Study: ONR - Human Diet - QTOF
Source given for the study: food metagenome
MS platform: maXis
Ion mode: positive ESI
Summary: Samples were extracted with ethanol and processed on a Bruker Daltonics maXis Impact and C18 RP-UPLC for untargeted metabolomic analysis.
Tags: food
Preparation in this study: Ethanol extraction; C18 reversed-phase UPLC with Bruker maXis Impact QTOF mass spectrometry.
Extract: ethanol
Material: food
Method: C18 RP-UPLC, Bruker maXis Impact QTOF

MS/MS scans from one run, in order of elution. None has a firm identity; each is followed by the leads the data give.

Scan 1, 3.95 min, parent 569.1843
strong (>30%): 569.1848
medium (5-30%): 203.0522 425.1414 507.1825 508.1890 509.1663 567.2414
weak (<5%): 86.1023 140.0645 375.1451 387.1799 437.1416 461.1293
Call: Best ion formula, uncertain: C24H34NaO14+.

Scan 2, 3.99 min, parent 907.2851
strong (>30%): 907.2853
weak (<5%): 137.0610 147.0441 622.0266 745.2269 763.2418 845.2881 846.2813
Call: Best ion formula, uncertain: C40H52NaO22+. This ion alone may not settle the call. (p = 0.62).
Fragment ions: 147.0441: C9H7O2+; 622.0266: C19H19NaO22+•; 763.2418: C34H44NaO18+; 845.2881: C39H50NaO19+ loss of CH2O3; 846.2813: C37H50O22+•; 907.2853: C40H52NaO22+ (precursor)

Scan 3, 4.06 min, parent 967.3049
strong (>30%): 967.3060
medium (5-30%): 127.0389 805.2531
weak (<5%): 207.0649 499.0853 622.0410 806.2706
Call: Best ion formula, uncertain: C42H56NaO24+. (p = 0.80).
Fragment ions: 127.0389: C6H7O3+; 207.0649: C11H11O4+; 499.0853: C22H20NaO12+; 622.0410: C23H19NaO19+•; 805.2531: C36H46NaO19+; 806.2706: C31H50O24+•; 967.3060: C42H56NaO24+ (precursor)

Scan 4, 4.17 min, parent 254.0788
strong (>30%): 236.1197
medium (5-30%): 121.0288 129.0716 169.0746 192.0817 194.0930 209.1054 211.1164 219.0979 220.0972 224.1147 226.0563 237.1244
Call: The ion is C13H13NNaO3+. This ion alone may not settle the call.

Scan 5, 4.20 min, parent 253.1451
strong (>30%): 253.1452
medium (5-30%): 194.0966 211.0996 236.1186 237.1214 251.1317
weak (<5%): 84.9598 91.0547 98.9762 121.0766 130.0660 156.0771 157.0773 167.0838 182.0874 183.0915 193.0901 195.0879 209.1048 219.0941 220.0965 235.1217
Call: Likely formula C15H16N4 ([M+H]+, ion C15H17N4+).

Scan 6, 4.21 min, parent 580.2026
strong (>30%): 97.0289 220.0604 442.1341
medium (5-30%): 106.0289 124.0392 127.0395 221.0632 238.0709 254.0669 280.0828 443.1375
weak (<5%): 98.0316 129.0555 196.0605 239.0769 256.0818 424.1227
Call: Likely formula C27H33NO13 ([M+H]+, ion C27H34NO13+). (p = 0.85).
Fragment ions: 97.0289: C5H5O2+; 106.0289: C6H4NO+; 124.0392: C6H6NO2+; 127.0395: C6H7O3+; 129.0555: C6H9O3+; 196.0605: C9H10NO4+; 220.0604: C11H10NO4+; 238.0709: C11H12NO5+; 254.0669: C11H12NO6+; 280.0828: C13H14NO6+; 442.1341: C19H24NO11+

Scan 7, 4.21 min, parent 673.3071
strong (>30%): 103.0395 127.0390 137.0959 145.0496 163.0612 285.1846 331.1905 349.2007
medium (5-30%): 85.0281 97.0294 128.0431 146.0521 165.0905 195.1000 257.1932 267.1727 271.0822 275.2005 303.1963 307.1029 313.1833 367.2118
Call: Likely formula C32H48O15 ([M+H]+, ion C32H49O15+). (p = 0.81).
Fragment ions: 85.0281: C4H5O2+; 97.0294: C5H5O2+; 103.0395: C4H7O3+; 127.0390: C6H7O3+; 137.0959: C9H13O+; 145.0496: C6H9O4+; 163.0612: C6H11O5+; 165.0905: C10H13O2+; 271.0822: C12H15O7+; 275.2005: C18H27O2+; 285.1846: C19H25O2+; 303.1963: C19H27O3+; 307.1029: C12H19O9+; 331.1905: C20H27O4+; 349.2007: C20H29O5+; 367.2118: C20H31O6+

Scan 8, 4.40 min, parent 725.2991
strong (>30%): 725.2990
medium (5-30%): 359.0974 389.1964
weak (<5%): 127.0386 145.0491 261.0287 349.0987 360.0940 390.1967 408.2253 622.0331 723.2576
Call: Best ion formula, uncertain: C33H50NaO16+. (p = 0.71).
Fragment ions: 127.0386: C6H7O3+; 145.0491: C6H9O4+; 359.0974: C15H19O10+; 389.1964: C22H29O6+; 725.2990: C33H50NaO16+ (precursor)
